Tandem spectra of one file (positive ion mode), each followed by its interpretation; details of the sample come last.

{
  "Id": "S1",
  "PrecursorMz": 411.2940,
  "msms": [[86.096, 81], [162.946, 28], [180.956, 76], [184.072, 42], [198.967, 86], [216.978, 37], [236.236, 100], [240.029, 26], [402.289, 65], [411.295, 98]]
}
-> By mass alone: 86.096 C5H12N+. Formula: undetermined. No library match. It comes off at 896 s.

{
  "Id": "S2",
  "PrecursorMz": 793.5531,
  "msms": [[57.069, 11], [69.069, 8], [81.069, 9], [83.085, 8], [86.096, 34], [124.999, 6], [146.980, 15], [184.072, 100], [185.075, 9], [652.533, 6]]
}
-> Best ion formula, uncertain: C45H79NO8P+. Likely class: Glycerophospholipids. What was isolated is the M+1 isotope of that ion. It comes off at 902 s.

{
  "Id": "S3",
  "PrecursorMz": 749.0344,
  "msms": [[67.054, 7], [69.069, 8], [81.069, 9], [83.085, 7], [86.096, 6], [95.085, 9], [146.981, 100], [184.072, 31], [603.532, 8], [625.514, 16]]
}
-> By mass alone: 95.085 C7H11+, 86.096 C5H12N+, 83.085 C6H11+, 81.069 C6H9+, 69.069 C5H9+, 67.054 C5H7+. Formula: undetermined. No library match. It comes off at 903 s.

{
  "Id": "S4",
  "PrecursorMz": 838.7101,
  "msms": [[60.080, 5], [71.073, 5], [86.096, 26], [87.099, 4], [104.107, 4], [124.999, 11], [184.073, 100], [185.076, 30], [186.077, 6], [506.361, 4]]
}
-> By mass alone: 86.096 C5H12N+, 60.080 C3H10N+. Formula: undetermined. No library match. It comes off at 908 s.

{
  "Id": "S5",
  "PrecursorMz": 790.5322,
  "msms": [[57.069, 12, "C4H9+"], [71.085, 12, "C5H11+"], [86.096, 20, "C5H12N+"], [120.965, 100], [164.007, 94, "C2H8NNaO4P+"], [184.072, 90], [185.075, 31], [186.077, 33], [341.304, 20], [649.513, 48]]
}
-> Best ion formula, uncertain: C43H78NNaO8P+. It comes off at 912 s.

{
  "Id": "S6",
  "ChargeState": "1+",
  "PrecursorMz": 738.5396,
  "msms": [[57.069, 13, "C4H9+"], [67.054, 14, "C5H7+"], [69.033, 16, "C4H5O+"], [69.069, 13, "C5H9+"], [81.069, 15, "C6H9+"], [86.096, 58, "C5H12N+"], [95.085, 18, "C7H11+"], [146.981, 100, "C2H5NaO4P+"], [279.267, 24, "C19H35O+"], [681.481, 24]]
}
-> Best ion formula, uncertain: C40H78NNaO7P+. It comes off at 913 s.

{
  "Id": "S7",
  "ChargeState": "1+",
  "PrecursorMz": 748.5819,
  "msms": [[57.069, 6, "C4H9+"], [67.054, 7, "C5H7+"], [81.069, 9, "C6H9+"], [86.096, 10, "C5H12N+"], [95.085, 9, "C7H11+"], [146.981, 96], [184.072, 100, "C5H15NO4P+"], [185.076, 13], [603.535, 7], [625.516, 19]]
}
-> Probably PC 33:0, C41H82NO8P, as [M+H]+. It comes off at 914 s.

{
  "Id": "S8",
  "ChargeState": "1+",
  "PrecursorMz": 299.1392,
  "msms": [[197.106, 6, "C13H13N2+"], [211.122, 10, "C14H15N2+"], [212.130, 12, "C14H16N2+•"], [225.101, 15, "C14H13N2O+"], [239.117, 15, "C15H15N2O+"], [240.124, 11, "C15H16N2O+•"], [257.127, 8, "C15H17N2O2+"], [271.143, 26, "C16H19N2O2+"], [284.114, 6, "C16H16N2O3+•"], [299.138, 100, "C17H19N2O3+ (precursor)"]]
}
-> C17H19N2O3+; most likely C17H18N2O3 as [M+H]+. No structure assigned. It comes off at 916 s.

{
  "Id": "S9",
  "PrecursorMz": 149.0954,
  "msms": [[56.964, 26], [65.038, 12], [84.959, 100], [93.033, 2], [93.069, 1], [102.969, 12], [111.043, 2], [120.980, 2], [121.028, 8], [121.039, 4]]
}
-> Best ion formula, uncertain: C10H13O+. Some main peaks are unassigned, so the spectrum may be mixed. It comes off at 922 s.

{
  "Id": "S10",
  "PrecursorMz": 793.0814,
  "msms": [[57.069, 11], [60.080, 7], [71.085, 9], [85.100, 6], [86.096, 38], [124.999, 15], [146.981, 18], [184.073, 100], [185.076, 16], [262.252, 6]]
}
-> By mass alone: 86.096 C5H12N+, 85.100 C6H13+, 71.085 C5H11+, 60.080 C3H10N+, 57.069 C4H9+. Formula: undetermined. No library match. It comes off at 929 s.

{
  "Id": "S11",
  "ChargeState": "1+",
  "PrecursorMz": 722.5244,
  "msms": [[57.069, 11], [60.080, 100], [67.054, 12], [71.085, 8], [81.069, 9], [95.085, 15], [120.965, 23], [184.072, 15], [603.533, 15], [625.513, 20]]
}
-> By mass alone: 95.085 C7H11+, 81.069 C6H9+, 71.085 C5H11+, 67.054 C5H7+, 60.080 C3H10N+, 57.069 C4H9+. Formula: undetermined. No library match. It comes off at 930 s.

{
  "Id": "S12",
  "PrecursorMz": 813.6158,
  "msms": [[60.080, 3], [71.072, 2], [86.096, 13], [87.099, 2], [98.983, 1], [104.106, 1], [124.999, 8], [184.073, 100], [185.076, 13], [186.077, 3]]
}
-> Probably PC 38:3, C46H86NO8P, as [M+H]+. What was isolated is the M+1 isotope of that ion. It comes off at 930 s.

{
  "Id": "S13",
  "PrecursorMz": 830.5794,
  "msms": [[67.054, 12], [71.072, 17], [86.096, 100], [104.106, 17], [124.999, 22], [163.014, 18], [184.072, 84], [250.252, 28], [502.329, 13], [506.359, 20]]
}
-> By mass alone: 104.106 C5H14NO+, 86.096 C5H12N+, 67.054 C5H7+. Commonly read as 104.106 (choline), though other structures fit. Formula: undetermined. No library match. It comes off at 932 s.

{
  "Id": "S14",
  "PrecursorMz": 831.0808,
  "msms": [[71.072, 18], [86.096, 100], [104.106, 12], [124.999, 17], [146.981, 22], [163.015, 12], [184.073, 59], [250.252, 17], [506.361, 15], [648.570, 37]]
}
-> By mass alone: 104.106 C5H14NO+, 86.096 C5H12N+. Formula: undetermined. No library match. It comes off at 933 s.

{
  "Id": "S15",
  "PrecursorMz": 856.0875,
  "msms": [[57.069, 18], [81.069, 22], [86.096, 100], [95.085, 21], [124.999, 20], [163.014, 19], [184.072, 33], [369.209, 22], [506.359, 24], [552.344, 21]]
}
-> By mass alone: 95.085 C7H11+, 86.096 C5H12N+, 81.069 C6H9+, 57.069 C4H9+. Formula: undetermined. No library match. It comes off at 934 s.

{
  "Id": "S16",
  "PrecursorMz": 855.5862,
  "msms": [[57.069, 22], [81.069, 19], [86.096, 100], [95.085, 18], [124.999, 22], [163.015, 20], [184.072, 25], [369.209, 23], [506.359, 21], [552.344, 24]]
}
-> By mass alone: 95.085 C7H11+, 86.096 C5H12N+, 81.069 C6H9+, 57.069 C4H9+. Formula: undetermined. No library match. It comes off at 935 s.

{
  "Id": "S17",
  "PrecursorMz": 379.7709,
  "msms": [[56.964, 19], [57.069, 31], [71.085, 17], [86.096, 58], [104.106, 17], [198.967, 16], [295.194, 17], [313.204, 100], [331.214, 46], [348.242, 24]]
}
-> By mass alone: 104.106 C5H14NO+, 86.096 C5H12N+, 71.085 C5H11+, 57.069 C4H9+. Commonly read as 104.106 (choline), though other structures fit. Formula: undetermined. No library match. It comes off at 940 s.

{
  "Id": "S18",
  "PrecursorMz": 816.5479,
  "msms": [[67.054, 14, "C5H7+"], [81.069, 20, "C6H9+"], [86.096, 62, "C5H12N+"], [95.085, 13, "C7H11+"], [120.965, 27], [146.981, 100, "C2H5NaO4P+"], [164.007, 24, "C2H8NNaO4P+"], [184.072, 62], [185.075, 14], [279.267, 22, "C19H35O+"]]
}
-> Best ion formula, uncertain: C45H80NNaO8P+. Likely class: Glycerophospholipids. This ion alone may not settle the call. It comes off at 941 s.

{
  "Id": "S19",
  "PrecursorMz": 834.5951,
  "msms": [[67.054, 11, "C5H7+"], [69.069, 6, "C5H9+"], [71.072, 7], [81.069, 12, "C6H9+"], [86.096, 46, "C5H12N+"], [95.085, 10, "C7H11+"], [146.981, 100, "C2H5NaO4P+"], [184.072, 43], [629.549, 7], [651.530, 20, "C43H71O4+"]]
}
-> C46H86NNaO8P+; most likely C46H86NO8P as [M+Na]+. No structure assigned. Likely class: Glycerophospholipids. It comes off at 942 s.

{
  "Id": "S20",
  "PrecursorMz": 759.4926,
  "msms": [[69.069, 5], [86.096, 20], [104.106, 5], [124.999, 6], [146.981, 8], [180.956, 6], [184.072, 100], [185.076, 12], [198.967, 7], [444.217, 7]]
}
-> By mass alone: 104.106 C5H14NO+, 86.096 C5H12N+. Formula: undetermined. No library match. It comes off at 943 s.

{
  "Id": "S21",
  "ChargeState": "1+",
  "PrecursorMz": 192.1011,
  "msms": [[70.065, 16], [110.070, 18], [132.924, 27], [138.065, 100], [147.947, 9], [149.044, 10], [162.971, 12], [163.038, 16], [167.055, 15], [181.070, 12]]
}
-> By mass alone: 138.065 C6H8N3O+, 70.065 C4H8N+. Commonly read as 70.065 (proline immonium), though other structures fit. Formula: undetermined. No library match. It comes off at 944 s.

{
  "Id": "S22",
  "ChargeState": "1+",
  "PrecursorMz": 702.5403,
  "msms": [[57.069, 23, "C4H9+"], [71.085, 16, "C5H11+"], [81.069, 15, "C6H9+"], [86.096, 18, "C5H12N+"], [95.085, 19, "C7H11+"], [146.981, 23], [184.072, 53, "C5H15NO4P+"], [313.273, 82], [339.288, 100], [364.260, 17, "C25H34NO+"]]
}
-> Composition C39H77NO7P+; not identified further. It comes off at 946 s.

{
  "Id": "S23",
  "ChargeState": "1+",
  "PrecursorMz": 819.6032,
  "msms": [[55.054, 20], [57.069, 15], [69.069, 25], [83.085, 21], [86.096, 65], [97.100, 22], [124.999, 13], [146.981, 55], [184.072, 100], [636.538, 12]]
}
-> Tentatively the lipid PC O-40:7 (C48H84NO7P, [M+H]+). What was isolated is the M+1 isotope of that ion. It comes off at 947 s.

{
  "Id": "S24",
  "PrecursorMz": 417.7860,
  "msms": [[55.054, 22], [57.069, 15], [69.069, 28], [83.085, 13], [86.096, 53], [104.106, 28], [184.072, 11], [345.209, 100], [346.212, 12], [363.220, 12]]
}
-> By mass alone: 104.106 C5H14NO+, 86.096 C5H12N+, 83.085 C6H11+, 69.069 C5H9+, 57.069 C4H9+, 55.054 C4H7+. Commonly read as 104.106 (choline), though other structures fit. Formula: undetermined. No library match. It comes off at 947 s.

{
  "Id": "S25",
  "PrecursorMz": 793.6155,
  "msms": [[67.054, 9, "C5H7+"], [71.072, 14], [86.096, 100, "C5H12N+"], [95.085, 9, "C7H11+"], [104.106, 7, "C5H14NO+"], [124.999, 8], [146.981, 51, "C2H5NaO4P+"], [184.072, 55], [610.552, 79, "C41H72NO2+"], [734.540, 15, "C41H78NNaO6P+"]]
}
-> Probably SM 39:2;O2, C44H87N2O6P, as [M+Na]+. This ion alone may not settle the call. It comes off at 948 s.

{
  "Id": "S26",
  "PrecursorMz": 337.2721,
  "msms": [[55.054, 61, "C4H7+"], [57.033, 41, "C3H5O+"], [67.054, 75, "C5H7+"], [69.069, 63, "C5H9+"], [81.069, 100, "C6H9+"], [83.085, 29, "C6H11+"], [93.069, 26, "C7H9+"], [95.085, 88, "C7H11+"], [109.100, 32, "C8H13+"], [337.272, 56, "C21H37O3+ (precursor)"]]
}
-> Probably MG 18:2, C21H38O4, as [M+H-H2O]+. It comes off at 952 s.

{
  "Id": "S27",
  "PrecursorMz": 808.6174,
  "msms": [[60.080, 3], [71.072, 2], [81.069, 1], [86.096, 21, "C5H12N+"], [104.106, 2], [124.999, 7, "C2H6O4P+"], [146.981, 13], [184.072, 100, "C5H15NO4P+"], [603.535, 2], [625.516, 2]]
}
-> Best ion formula, uncertain: C47H87NO7P+. It comes off at 957 s.

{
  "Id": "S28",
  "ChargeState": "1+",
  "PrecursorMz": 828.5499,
  "msms": [[57.070, 3], [60.080, 5, "C3H10N+"], [71.073, 3], [86.096, 23, "C5H12N+"], [104.106, 2], [124.999, 10, "C2H6O4P+"], [146.981, 3], [184.073, 100, "C5H15NO4P+"], [185.076, 18], [186.077, 6]]
}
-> Probably PC 40:9, C48H78NO8P, as [M+H]+. It comes off at 961 s.

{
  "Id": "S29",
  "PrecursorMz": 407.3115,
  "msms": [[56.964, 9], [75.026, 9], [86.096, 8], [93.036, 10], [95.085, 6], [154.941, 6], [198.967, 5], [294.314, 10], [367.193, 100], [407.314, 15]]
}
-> By mass alone: 95.085 C7H11+, 86.096 C5H12N+. Formula: undetermined. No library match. It comes off at 964 s.

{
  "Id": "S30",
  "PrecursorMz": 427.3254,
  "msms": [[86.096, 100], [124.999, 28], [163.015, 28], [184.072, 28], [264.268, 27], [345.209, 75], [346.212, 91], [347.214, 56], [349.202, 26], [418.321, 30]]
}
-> By mass alone: 86.096 C5H12N+. Formula: undetermined. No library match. It comes off at 969 s.

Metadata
Organism or sample type: Homo sapiens
MS platform: Orbitrap Fusion Lumos
Study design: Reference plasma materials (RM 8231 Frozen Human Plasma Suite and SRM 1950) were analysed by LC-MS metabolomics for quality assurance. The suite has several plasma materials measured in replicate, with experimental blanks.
Sample: extract: cold ethanol protein precipitation; method: C18 HSS T3, positive mode; material: plasma (NIST RM 8231 suite); group: suite 2 material B
Study: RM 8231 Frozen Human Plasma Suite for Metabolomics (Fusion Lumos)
